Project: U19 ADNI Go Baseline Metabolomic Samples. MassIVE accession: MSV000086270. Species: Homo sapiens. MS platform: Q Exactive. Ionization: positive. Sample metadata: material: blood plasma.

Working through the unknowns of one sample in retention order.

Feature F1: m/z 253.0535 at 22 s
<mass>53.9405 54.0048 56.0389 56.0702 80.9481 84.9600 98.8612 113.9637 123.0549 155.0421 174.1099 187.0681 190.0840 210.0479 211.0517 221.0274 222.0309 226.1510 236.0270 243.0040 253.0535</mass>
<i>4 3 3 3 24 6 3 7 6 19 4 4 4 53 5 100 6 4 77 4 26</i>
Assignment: Likely formula C7H10N4O5 ([M+Na]+, ion C7H10N4NaO5+). Another ion of the same compound would help confirm this. Confidence 0.82.
Peak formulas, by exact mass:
  253.0535 = precursor
  236.0270 = C7H7N3NaO5+ (NH3 lost)
  221.0274 = C6H6N4NaO4+ (CH4O lost)
  210.0479 = C6H9N3NaO4+ (HNCO lost)
  155.0421 = C4H8N2NaO3+ (C3H2N2O2 lost)
  123.0549 = C6H7N2O+

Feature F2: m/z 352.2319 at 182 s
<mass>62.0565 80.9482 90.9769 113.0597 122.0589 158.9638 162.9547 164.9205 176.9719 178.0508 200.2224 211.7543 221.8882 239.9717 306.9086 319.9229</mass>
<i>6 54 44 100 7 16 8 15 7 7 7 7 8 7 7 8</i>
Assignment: Likely formula C16H30O7 ([M+NH4]+, ion C16H34NO7+). Some main peaks are unassigned, so the spectrum may be mixed.

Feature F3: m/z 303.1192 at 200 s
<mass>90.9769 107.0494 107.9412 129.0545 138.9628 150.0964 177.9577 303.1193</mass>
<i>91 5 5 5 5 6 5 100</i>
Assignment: Small ions: 129.0545 C6H9O3+, 107.0494 C7H7O+.

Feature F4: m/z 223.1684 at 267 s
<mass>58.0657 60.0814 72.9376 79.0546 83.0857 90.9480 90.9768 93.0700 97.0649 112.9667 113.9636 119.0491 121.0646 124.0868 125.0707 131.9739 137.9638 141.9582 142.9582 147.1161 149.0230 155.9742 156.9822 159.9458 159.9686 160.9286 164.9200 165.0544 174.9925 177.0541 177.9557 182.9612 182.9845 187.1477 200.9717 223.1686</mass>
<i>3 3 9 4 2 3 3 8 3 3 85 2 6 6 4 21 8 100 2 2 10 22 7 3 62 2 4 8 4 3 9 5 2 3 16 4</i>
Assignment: Likely formula C14H22O2 ([M+H]+, ion C14H23O2+). Some main peaks are unassigned, so the spectrum may be mixed.
